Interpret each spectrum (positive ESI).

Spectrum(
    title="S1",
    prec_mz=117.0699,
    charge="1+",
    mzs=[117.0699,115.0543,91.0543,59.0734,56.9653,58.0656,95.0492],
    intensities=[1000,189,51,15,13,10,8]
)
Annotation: Composition C9H9+; not identified further. Eluted at 187 s.

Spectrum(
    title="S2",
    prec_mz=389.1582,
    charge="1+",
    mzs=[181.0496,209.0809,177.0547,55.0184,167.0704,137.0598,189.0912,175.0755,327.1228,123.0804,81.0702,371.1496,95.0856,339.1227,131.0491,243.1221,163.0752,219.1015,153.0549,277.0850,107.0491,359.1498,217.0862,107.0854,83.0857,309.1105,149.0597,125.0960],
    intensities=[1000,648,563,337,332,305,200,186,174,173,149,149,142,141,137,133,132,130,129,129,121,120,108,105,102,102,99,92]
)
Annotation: Tentatively Medioresil, COc1cc(C2OCC3C(c4cc(OC)c(O)c(OC)c4)OCC23)ccc1O or a related isomer (C21H24O7, [M+H]+). Eluted at 194 s.
Assigned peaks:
55.0184 = C3H3O+
81.0702 = C6H9+
83.0857 = C6H11+
95.0856 = C7H11+
107.0491 = C7H7O+
107.0854 = C8H11+
131.0491 = C9H7O+
137.0598 = C8H9O2+
149.0597 = C9H9O2+
153.0549 = C8H9O3+
163.0752 = C10H11O2+
167.0704 = C9H11O3+
175.0755 = C11H11O2+
177.0547 = C10H9O3+
181.0496 = C9H9O4+
189.0912 = C12H13O2+
209.0809 = C11H13O4+
217.0862 = C13H13O3+
219.1015 = C13H15O3+
243.1221 = C12H19O5+
277.0850 = C18H13O3+
309.1105 = C19H17O4+ loss of C2H8O3
327.1228 = C19H19O5+ loss of C2H6O2
339.1227 = C20H19O5+ loss of CH6O2
359.1498 = C20H23O6+ loss of CH2O
371.1496 = C21H23O6+ loss of H2O
Ranked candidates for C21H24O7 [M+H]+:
Medioresil, COc1cc(C2OCC3C(c4cc(OC)c(O)c(OC)c4)OCC23)ccc1O (30%)
other (70%)

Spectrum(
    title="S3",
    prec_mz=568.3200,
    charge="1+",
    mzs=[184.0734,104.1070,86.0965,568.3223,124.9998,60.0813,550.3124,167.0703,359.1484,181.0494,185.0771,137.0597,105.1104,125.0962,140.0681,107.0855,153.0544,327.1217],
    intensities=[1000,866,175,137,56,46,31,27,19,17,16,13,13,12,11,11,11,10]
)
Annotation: A weak lead: PC 18:1;O2, C26H50NO10P, [M+H]+. Eluted at 198 s.
Assigned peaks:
60.0813 = C3H10N+
86.0965 = C5H12N+
104.1070 = C5H14NO+
124.9998 = C2H6O4P+
184.0734 = C5H15NO4P+
568.3223 = precursor

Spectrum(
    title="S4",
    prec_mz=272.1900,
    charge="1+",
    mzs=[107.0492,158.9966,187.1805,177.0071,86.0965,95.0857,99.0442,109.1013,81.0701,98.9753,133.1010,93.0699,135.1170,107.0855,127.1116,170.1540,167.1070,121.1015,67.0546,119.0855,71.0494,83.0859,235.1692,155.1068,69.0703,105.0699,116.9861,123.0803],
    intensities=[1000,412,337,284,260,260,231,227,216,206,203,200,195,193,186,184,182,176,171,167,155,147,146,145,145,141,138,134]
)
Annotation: By mass alone: 109.1013 C8H13+, 107.0855 C8H11+, 95.0857 C7H11+, 93.0699 C7H9+, 86.0965 C5H12N+, 83.0859 C6H11+, 81.0701 C6H9+, 69.0703 C5H9+, 67.0546 C5H7+. Possible markers: 86.0965 (leucine or isoleucine immonium). Eluted at 202 s.

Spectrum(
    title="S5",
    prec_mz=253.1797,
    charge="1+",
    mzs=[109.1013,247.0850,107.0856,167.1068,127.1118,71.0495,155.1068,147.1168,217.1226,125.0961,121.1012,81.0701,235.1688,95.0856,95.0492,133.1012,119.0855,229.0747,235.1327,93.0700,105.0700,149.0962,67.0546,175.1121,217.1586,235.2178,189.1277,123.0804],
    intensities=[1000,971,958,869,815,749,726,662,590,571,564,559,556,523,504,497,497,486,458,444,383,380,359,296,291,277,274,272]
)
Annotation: C15H25O3+; most likely C15H24O3 as [M+H]+. No structure assigned. Eluted at 206 s.
Assigned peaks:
67.0546 = C5H7+
71.0495 = C4H7O+
81.0701 = C6H9+
93.0700 = C7H9+
95.0492 = C6H7O+
95.0856 = C7H11+
105.0700 = C8H9+
107.0856 = C8H11+
109.1013 = C8H13+
119.0855 = C9H11+
127.1118 = C8H15O+
149.0962 = C10H13O+
155.1068 = C9H15O2+ loss of C6H10O
167.1068 = C10H15O2+ loss of C5H10O
175.1121 = C12H15O+ loss of C3H10O2
189.1277 = C13H17O+ loss of C2H8O2
217.1586 = C15H21O+ loss of 2 H2O
235.1688 = C15H23O2+ loss of H2O

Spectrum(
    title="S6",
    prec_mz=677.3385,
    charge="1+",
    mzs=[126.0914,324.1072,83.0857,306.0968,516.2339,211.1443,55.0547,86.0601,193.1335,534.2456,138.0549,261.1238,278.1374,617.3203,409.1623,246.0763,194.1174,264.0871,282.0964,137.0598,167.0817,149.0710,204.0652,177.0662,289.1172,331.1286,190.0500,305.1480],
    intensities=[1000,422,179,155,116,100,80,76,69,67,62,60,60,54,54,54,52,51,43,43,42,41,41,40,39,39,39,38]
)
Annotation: By mass alone: 86.0601 C4H8NO+, 83.0857 C6H11+, 55.0547 C4H7+. Eluted at 206 s.

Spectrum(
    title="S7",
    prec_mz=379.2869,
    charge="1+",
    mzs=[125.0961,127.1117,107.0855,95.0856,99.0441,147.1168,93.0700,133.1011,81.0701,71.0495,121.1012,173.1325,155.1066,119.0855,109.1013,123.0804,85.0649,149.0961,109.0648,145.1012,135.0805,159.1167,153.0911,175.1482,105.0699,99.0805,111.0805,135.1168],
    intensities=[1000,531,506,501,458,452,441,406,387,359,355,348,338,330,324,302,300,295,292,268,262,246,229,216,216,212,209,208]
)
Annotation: Ranked ion formulas (unconfirmed): C20H43O4S+ (100% of fragment height). If right, neutral C20H42O4S, [M+H]+. Under C20H43O4S+: fragment formulas: 175.1482 C13H19+, 173.1325 C13H17+, 159.1167 C12H15+, 155.1066 C9H15O2+, 153.0911 C9H13O2+, 149.0961 C10H13O+, 135.0805 C9H11O+, 127.1117 C8H15O+, 119.0855 C9H11+, 111.0805 C7H11O+, 109.1013 C8H13+, 109.0648 C7H9O+, 107.0855 C8H11+, 105.0699 C8H9+, 99.0805 C6H11O+, 99.0441 C5H7O2+, 95.0856 C7H11+, 93.0700 C7H9+, 85.0649 C5H9O+, 81.0701 C6H9+, 71.0495 C4H7O+. Eluted at 211 s.

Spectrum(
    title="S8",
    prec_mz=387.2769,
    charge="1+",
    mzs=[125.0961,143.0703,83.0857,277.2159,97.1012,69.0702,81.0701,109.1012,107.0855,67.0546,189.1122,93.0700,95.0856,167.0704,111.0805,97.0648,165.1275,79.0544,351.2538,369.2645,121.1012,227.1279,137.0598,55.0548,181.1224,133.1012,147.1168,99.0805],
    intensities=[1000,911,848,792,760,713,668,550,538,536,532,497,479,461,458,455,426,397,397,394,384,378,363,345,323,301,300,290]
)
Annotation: By mass alone: 109.1012 C8H13+, 107.0855 C8H11+, 97.1012 C7H13+, 95.0856 C7H11+, 93.0700 C7H9+, 83.0857 C6H11+, 81.0701 C6H9+, 79.0544 C6H7+, 69.0702 C5H9+, 67.0546 C5H7+, 55.0548 C4H7+. Ranked ion formulas (unconfirmed): C20H40N2O3P+ (95% of fragment height). Eluted at 212 s.

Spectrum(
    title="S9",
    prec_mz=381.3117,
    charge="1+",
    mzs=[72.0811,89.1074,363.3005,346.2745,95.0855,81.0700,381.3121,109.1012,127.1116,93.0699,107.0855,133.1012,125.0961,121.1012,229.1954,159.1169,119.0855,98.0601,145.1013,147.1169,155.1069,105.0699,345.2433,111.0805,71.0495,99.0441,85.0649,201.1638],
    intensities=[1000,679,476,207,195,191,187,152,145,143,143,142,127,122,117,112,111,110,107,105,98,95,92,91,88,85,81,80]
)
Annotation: C22H41N2O3+; most likely C22H40N2O3 as [M+H]+. No structure assigned. Eluted at 214 s.
Assigned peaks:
71.0495 = C4H7O+
72.0811 = C4H10N+
81.0700 = C6H9+
85.0649 = C5H9O+
89.1074 = C4H13N2+
93.0699 = C7H9+
95.0855 = C7H11+
98.0601 = C5H8NO+
99.0441 = C5H7O2+
105.0699 = C8H9+
107.0855 = C8H11+
109.1012 = C8H13+
111.0805 = C7H11O+
119.0855 = C9H11+
127.1116 = C8H15O+
155.1069 = C9H15O2+
159.1169 = C12H15+
201.1638 = C15H21+
346.2745 = C22H36NO2+ loss of H2O + NH3
363.3005 = C22H39N2O2+ loss of H2O
381.3121 = precursor
Ranked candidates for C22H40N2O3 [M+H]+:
CCCCCC(O)C=CC1CCC(=O)C1CCCCC(=O)NCCCCN (in silico) (11%)
other (89%)

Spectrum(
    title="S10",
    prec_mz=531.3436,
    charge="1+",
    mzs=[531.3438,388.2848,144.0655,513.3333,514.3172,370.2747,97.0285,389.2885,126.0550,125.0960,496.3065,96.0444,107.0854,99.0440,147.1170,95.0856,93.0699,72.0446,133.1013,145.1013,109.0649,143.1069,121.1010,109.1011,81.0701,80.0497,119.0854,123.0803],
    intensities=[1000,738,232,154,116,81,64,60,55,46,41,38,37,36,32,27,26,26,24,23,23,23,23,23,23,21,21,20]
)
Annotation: C30H47N2O6+; most likely C30H46N2O6 as [M+H]+. No structure assigned. Eluted at 218 s.
Assigned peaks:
96.0444 = C5H6NO+
97.0285 = C5H5O2+
99.0440 = C5H7O2+
107.0854 = C8H11+
126.0550 = C6H8NO2+
144.0655 = C6H10NO3+
370.2747 = C24H36NO2+
388.2848 = C24H38NO3+
496.3065 = C30H42NO5+ loss of H2O + NH3
513.3333 = C30H45N2O5+ loss of H2O
514.3172 = C30H44NO6+ loss of NH3
531.3438 = precursor

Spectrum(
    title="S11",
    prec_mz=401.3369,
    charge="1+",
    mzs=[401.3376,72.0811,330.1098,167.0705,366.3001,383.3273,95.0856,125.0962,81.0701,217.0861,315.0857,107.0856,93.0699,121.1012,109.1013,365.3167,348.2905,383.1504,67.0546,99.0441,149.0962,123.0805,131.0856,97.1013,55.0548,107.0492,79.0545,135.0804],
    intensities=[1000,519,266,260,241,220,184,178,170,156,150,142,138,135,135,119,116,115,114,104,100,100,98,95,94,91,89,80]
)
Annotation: C22H45N2O4+; most likely C22H44N2O4 as [M+H]+. No structure assigned. A better scan would help confirm this. Eluted at 219 s.
Assigned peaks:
55.0548 = C4H7+
67.0546 = C5H7+
72.0811 = C4H10N+
79.0545 = C6H7+
81.0701 = C6H9+
93.0699 = C7H9+
95.0856 = C7H11+
97.1013 = C7H13+
99.0441 = C5H7O2+
107.0492 = C7H7O+
107.0856 = C8H11+
109.1013 = C8H13+
131.0856 = C10H11+
135.0804 = C9H11O+
149.0962 = C10H13O+
167.0705 = C9H11O3+
348.2905 = C22H38NO2+ loss of 2 H2O + NH3
365.3167 = C22H41N2O2+ loss of 2 H2O
366.3001 = C22H40NO3+ loss of H2O + NH3
383.3273 = C22H43N2O3+ loss of H2O
401.3376 = precursor

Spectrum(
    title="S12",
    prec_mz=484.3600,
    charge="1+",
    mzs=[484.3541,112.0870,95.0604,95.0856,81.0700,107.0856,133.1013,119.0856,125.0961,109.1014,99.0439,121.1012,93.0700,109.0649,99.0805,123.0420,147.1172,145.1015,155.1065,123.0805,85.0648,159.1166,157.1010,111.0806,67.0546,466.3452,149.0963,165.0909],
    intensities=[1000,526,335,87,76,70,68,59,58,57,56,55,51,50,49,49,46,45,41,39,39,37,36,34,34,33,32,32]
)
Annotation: By mass alone: 159.1166 C12H15+, 157.1010 C12H13+, 119.0856 C9H11+, 109.1014 C8H13+, 107.0856 C8H11+, 95.0856 C7H11+, 95.0604 C5H7N2+, 93.0700 C7H9+, 81.0700 C6H9+, 67.0546 C5H7+. Eluted at 221 s.

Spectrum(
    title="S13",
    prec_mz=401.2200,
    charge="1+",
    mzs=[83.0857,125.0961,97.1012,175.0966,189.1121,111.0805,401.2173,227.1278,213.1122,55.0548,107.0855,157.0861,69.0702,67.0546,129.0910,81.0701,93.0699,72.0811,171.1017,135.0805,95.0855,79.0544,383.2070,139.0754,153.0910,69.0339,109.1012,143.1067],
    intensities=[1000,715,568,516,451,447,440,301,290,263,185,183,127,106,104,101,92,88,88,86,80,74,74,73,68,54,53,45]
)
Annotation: Ion formula probably C20H33O8+. Eluted at 223 s.
Assigned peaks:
55.0548 = C4H7+
67.0546 = C5H7+
69.0339 = C4H5O+
69.0702 = C5H9+
79.0544 = C6H7+
81.0701 = C6H9+
83.0857 = C6H11+
93.0699 = C7H9+
95.0855 = C7H11+
97.1012 = C7H13+
107.0855 = C8H11+
109.1012 = C8H13+
111.0805 = C7H11O+
129.0910 = C7H13O2+
135.0805 = C9H11O+
139.0754 = C8H11O2+
143.1067 = C8H15O2+
153.0910 = C9H13O2+
157.0861 = C8H13O3+
171.1017 = C9H15O3+
175.0966 = C8H15O4+
189.1121 = C9H17O4+
213.1122 = C11H17O4+
227.1278 = C12H19O4+
383.2070 = C20H31O7+ loss of H2O
401.2173 = precursor

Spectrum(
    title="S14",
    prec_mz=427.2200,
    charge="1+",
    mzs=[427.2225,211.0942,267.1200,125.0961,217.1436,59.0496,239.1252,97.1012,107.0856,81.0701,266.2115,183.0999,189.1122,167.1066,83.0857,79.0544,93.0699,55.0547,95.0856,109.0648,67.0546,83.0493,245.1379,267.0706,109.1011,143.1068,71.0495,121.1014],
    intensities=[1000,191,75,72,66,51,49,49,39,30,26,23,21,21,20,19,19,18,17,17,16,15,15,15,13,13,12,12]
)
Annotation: By mass alone: 109.1011 C8H13+, 107.0856 C8H11+, 97.1012 C7H13+, 95.0856 C7H11+, 93.0699 C7H9+, 83.0857 C6H11+, 81.0701 C6H9+, 79.0544 C6H7+, 71.0495 C4H7O+, 67.0546 C5H7+, 59.0496 C3H7O+, 55.0547 C4H7+. Eluted at 226 s.

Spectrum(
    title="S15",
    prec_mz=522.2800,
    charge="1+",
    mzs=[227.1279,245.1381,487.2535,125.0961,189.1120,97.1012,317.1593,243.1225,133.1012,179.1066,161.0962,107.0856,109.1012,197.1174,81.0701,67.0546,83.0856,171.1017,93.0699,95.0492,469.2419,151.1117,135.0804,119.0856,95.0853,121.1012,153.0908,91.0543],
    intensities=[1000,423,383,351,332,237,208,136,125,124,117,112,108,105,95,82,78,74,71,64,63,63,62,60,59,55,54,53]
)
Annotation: By mass alone: 119.0856 C9H11+, 109.1012 C8H13+, 107.0856 C8H11+, 97.1012 C7H13+, 95.0853 C7H11+, 93.0699 C7H9+, 91.0543 C7H7+, 83.0856 C6H11+, 81.0701 C6H9+, 67.0546 C5H7+. Eluted at 229 s.

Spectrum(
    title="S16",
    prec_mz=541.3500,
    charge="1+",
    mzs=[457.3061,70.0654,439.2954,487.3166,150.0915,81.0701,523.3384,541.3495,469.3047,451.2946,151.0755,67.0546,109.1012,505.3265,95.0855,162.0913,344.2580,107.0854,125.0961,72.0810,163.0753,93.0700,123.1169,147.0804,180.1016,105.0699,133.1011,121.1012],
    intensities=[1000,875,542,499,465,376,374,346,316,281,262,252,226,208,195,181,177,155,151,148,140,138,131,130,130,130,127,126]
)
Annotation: Neutral losses: H2O to 523.3384, 3 H2O to 487.3166. By mass alone: 123.1169 C9H15+, 109.1012 C8H13+, 107.0854 C8H11+, 105.0699 C8H9+, 95.0855 C7H11+, 93.0700 C7H9+, 81.0701 C6H9+, 72.0810 C4H10N+, 70.0654 C4H8N+, 67.0546 C5H7+. Possible markers: 70.0654 (proline immonium). Ranked ion formulas (unconfirmed): C28H49N2O8+ (100% of fragment height). Eluted at 229 s.

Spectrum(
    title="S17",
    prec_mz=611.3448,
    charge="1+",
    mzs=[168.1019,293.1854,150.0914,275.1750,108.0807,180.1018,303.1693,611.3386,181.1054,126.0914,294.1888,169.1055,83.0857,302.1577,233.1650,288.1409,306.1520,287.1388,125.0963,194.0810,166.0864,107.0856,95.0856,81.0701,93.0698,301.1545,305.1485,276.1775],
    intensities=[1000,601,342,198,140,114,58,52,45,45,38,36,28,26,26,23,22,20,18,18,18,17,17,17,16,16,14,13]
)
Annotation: Ion formula probably C33H47N4O7+. Eluted at 233 s.
Assigned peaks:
108.0807 = C7H10N+
126.0914 = C7H12NO+
150.0914 = C9H12NO+
168.1019 = C9H14NO2+
180.1018 = C10H14NO2+
275.1750 = C16H23N2O2+
293.1854 = C16H25N2O3+
303.1693 = C17H23N2O3+
611.3386 = precursor

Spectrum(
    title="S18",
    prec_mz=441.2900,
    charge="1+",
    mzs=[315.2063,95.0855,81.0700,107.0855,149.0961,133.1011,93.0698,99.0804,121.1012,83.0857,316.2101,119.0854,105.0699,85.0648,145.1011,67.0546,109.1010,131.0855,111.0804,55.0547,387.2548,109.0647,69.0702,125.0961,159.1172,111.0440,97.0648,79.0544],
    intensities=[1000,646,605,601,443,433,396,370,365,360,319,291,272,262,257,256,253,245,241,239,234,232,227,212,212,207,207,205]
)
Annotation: By mass alone: 159.1172 C12H15+, 131.0855 C10H11+, 119.0854 C9H11+, 109.1010 C8H13+, 107.0855 C8H11+, 105.0699 C8H9+, 95.0855 C7H11+, 93.0698 C7H9+, 83.0857 C6H11+, 81.0700 C6H9+, 79.0544 C6H7+, 69.0702 C5H9+, 67.0546 C5H7+, 55.0547 C4H7+. Eluted at 234 s.

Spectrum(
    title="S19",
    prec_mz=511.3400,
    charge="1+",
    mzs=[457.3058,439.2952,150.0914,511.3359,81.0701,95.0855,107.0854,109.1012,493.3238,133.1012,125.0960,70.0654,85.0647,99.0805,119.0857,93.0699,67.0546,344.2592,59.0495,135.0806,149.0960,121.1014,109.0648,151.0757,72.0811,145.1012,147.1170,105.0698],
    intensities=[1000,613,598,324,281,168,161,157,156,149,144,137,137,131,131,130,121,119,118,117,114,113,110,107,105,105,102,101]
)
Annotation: Ion formula probably C27H47N2O7+. Eluted at 234 s.
Assigned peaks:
59.0495 = C3H7O+
67.0546 = C5H7+
70.0654 = C4H8N+
72.0811 = C4H10N+
81.0701 = C6H9+
85.0647 = C5H9O+
93.0699 = C7H9+
95.0855 = C7H11+
99.0805 = C6H11O+
105.0698 = C8H9+
107.0854 = C8H11+
109.0648 = C7H9O+
109.1012 = C8H13+
119.0857 = C9H11+
135.0806 = C9H11O+
149.0960 = C10H13O+
150.0914 = C9H12NO+
151.0757 = C9H11O2+
344.2592 = C22H34NO2+
439.2952 = C27H39N2O3+ loss of H8O4
457.3058 = C27H41N2O4+ loss of 3 H2O
511.3359 = precursor

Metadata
Organism or sample type: Homo sapiens
Acquired on: Q Exactive
Sample metadata: material: feces; method: C18 positive ESI, Q Exactive; extract: ethanol-water (9:1); clinical group: healthy
Project: Amerindians UrbanizationGradient
Repository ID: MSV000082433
